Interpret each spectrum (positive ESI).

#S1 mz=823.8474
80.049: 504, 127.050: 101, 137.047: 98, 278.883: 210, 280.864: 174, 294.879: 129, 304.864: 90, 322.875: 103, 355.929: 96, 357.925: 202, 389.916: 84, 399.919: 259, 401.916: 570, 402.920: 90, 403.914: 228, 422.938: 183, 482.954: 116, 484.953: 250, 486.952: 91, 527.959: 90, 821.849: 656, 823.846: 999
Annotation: By mass alone: 127.050 C5H7N2O2+, 80.049 C5H6N+. Elutes at 429 s.

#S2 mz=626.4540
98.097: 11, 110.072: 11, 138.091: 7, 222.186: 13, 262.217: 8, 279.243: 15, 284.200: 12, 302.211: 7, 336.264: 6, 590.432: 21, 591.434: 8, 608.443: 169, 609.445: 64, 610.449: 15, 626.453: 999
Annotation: Likely formula C37H59N3O5 ([M+H]+, ion C37H60N3O5+). Estimated probability 0.70. Elutes at 454 s.
Peak formulas, by exact mass: 98.097 C6H12N+; 138.091 C8H12NO+; 222.186 C14H24NO+; 262.217 C17H28NO+; 279.243 C17H31N2O+; 284.200 C19H26NO+; 302.211 C19H28NO2+; 590.432 C37H56N3O3+ (2 H2O lost); 608.443 C37H58N3O4+ (H2O lost); 626.453 C37H60N3O5+ (precursor)
Ranked candidates for C37H59N3O5 [M+H]+: CCCCCC1C=CC(CCCCCC(C(=O)O)C(O)CCC2(O)CC(CC3=CCNC(N)=C3)CC2CC2=NC=CC2)C(O)C1 (in silico) 0.14; CCCCCC1C=CC(CCCCCC(C(=O)O)C(O)C2C=CC3C(Cc4ccnc(N)c4)C(CNCC)CC3(O)C2)C(O)C1 0.03; not listed 0.83

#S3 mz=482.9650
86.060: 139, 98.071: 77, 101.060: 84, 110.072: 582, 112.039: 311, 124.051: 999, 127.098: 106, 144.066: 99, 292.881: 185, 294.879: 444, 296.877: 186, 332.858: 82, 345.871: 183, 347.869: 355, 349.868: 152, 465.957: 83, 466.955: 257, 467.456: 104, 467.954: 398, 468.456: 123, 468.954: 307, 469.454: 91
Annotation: By mass alone: 144.066 C6H10NO3+, 112.039 C5H6NO2+, 101.060 C5H9O2+, 86.060 C4H8NO+. Elutes at 427 s.

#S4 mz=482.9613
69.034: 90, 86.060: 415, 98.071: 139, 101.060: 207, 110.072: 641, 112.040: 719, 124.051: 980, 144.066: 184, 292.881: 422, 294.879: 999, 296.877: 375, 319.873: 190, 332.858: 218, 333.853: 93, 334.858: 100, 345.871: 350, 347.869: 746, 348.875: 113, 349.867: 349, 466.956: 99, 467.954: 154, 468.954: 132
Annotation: Likely inorganic or metal-containing ion. Estimated probability 0.80. Elutes at 431 s.

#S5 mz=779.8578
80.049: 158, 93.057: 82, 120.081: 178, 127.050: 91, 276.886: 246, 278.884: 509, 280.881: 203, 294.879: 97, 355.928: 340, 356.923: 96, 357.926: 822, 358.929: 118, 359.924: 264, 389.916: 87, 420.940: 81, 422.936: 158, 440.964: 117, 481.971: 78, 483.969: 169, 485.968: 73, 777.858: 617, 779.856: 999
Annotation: By mass alone: 120.081 C8H10N+, 80.049 C5H6N+. Elutes at 432 s.

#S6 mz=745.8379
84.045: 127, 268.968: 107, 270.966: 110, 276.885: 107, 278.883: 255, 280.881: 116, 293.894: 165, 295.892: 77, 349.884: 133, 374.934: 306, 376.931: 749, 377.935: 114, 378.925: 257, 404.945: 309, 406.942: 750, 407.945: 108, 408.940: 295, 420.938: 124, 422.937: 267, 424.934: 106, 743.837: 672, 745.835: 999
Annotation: By mass alone: 84.045 C4H6NO+. Elutes at 451 s.

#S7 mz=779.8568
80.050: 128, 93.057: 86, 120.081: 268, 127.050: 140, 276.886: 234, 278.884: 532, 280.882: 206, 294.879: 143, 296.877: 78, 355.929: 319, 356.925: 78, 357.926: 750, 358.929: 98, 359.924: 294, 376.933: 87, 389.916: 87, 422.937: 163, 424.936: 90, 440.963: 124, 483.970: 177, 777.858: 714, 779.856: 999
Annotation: By mass alone: 120.081 C8H10N+, 80.050 C5H6N+. Elutes at 429 s.

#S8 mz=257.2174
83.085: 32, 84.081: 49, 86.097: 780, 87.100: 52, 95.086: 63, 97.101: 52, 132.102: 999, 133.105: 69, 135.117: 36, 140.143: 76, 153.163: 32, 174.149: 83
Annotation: No annotation. Elutes at 441 s.

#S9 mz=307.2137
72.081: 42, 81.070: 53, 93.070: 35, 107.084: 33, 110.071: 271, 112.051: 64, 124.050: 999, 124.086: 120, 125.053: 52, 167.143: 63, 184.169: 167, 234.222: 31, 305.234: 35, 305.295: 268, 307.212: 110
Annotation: By mass alone: 124.086 C6H10N3+, 110.071 C5H8N3+, 81.070 C6H9+. Candidate ion formulas, none certain: C16H27N4O2+ (76% of fragment height). Elutes at 437 s.

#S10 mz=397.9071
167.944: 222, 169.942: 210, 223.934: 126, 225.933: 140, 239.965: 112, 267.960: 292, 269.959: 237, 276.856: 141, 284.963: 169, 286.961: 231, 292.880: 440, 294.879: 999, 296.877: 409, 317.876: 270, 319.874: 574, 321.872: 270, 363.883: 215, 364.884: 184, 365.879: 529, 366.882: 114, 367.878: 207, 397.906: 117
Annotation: Likely inorganic or metal-containing ion. Estimated probability 0.80. Elutes at 432 s.

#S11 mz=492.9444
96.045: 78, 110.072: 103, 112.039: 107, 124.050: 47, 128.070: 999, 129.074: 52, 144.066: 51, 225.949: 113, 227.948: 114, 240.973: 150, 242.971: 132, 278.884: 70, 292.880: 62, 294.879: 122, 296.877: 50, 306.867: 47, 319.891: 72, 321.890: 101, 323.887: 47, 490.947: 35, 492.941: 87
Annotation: By mass alone: 144.066 C6H10NO3+, 128.070 C6H10NO2+, 112.039 C5H6NO2+, 96.045 C5H6NO+. Elutes at 432 s.

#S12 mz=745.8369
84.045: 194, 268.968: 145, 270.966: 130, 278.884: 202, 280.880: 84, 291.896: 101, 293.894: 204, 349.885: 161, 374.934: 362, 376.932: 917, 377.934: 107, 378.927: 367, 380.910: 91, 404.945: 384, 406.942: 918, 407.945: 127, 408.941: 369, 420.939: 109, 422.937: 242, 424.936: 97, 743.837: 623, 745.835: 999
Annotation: By mass alone: 84.045 C4H6NO+. Elutes at 452 s.

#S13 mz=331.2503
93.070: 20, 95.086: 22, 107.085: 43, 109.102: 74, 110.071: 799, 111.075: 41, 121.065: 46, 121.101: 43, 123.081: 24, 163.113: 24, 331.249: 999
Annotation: By mass alone: 121.101 C9H13+, 121.065 C8H9O+, 109.102 C8H13+, 107.085 C8H11+. Elutes at 459 s.

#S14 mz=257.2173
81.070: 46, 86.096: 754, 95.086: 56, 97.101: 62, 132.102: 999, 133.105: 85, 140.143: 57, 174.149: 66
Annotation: Not annotated. Elutes at 439 s.

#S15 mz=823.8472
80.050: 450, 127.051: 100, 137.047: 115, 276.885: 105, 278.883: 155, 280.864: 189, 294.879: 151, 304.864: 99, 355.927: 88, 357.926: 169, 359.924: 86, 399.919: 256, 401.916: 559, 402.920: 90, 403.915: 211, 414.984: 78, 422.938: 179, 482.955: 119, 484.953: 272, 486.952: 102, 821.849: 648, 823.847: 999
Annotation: By mass alone: 80.050 C5H6N+. Elutes at 427 s.

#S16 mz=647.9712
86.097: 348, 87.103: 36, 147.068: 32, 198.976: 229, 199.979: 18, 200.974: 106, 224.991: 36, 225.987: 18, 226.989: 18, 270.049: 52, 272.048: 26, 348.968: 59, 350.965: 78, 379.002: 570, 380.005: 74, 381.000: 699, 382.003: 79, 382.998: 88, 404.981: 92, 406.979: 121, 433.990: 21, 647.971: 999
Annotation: Ion formula probably C23H29Br3N3O4+. Likely class: Phenol ethers. Estimated probability 0.87. Elutes at 430 s.
Peak formulas, by exact mass: 86.097 C5H12N+; 198.976 C8H8BrO+; 224.991 C10H10BrO+; 379.002 C13H21Br2N2O+; 382.998 C17H21Br2+; 404.981 C14H19Br2N2O2+; 647.971 C23H29Br3N3O4+ (precursor)

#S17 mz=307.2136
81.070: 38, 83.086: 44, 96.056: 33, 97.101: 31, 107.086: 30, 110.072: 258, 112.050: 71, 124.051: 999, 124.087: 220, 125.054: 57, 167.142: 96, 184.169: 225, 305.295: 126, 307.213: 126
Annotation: Ion formula probably C19H28N2Na+. Another ion of the same compound would help confirm this. Much of the strong signal is not assigned to this ion. Elutes at 440 s.

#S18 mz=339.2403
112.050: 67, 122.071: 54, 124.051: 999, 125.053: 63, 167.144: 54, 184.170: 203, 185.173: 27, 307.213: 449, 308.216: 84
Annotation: Ion formula probably C20H32N2NaO+. Another ion of the same compound would help confirm this. Much of the strong signal is not assigned to this ion. Elutes at 441 s.

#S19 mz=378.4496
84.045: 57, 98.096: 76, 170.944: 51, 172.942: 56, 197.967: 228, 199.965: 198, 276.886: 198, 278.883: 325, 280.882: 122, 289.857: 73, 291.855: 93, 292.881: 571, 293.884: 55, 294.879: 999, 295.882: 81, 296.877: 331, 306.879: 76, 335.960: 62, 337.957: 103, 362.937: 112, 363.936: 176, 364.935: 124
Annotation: By mass alone: 98.096 C6H12N+, 84.045 C4H6NO+. Elutes at 428 s.

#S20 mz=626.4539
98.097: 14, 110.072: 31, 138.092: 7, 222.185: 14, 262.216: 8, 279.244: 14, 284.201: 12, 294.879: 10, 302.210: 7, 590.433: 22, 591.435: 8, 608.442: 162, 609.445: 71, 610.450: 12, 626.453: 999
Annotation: Likely formula C37H59N3O5 ([M+H]+, ion C37H60N3O5+). Estimated probability 0.70. Elutes at 451 s.
Peak formulas, by exact mass: 98.097 C6H12N+; 110.072 C5H8N3+; 138.092 C8H12NO+; 222.185 C14H24NO+; 262.216 C17H28NO+; 279.244 C17H31N2O+; 284.201 C19H26NO+; 302.210 C19H28NO2+; 590.433 C37H56N3O3+ (2 H2O lost); 608.442 C37H58N3O4+ (H2O lost); 626.453 C37H60N3O5+ (precursor)
Ranked candidates for C37H59N3O5 [M+H]+: CCCCCC1C=CC(CCCCCC(C(=O)O)C(O)CCC2(O)CC(CC3=CCNC(N)=C3)CC2CC2=NC=CC2)C(O)C1 (in silico) 0.14; CCCCCC1C=CC(CCCCCC(C(=O)O)C(O)C2C=CC3C(Cc4ccnc(N)c4)C(CNCC)CC3(O)C2)C(O)C1 0.03; not listed 0.83

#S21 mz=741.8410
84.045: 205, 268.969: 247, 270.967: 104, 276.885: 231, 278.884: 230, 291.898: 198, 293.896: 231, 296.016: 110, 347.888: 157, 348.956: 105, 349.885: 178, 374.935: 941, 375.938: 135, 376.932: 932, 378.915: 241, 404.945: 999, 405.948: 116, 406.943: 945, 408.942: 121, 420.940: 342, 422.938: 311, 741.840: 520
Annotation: By mass alone: 84.045 C4H6NO+. Elutes at 456 s.

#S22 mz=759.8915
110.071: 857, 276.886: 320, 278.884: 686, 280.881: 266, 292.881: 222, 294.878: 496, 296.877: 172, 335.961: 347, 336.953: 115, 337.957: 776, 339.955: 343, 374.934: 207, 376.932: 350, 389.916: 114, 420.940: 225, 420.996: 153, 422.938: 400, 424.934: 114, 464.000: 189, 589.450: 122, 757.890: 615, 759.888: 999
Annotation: Unknown. Elutes at 454 s.

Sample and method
Sample origin: Iotrochota (sponge)
Run details: extract: dichloromethane-methanol (1:1); setting: Solomon Islands; method: C18 reversed phase, positive ESI, Bruker ImpactII Qq-TOF; material: frozen sponge tissue
Title: Mass spec data for marine sponges of disparate phylogeny
MassIVE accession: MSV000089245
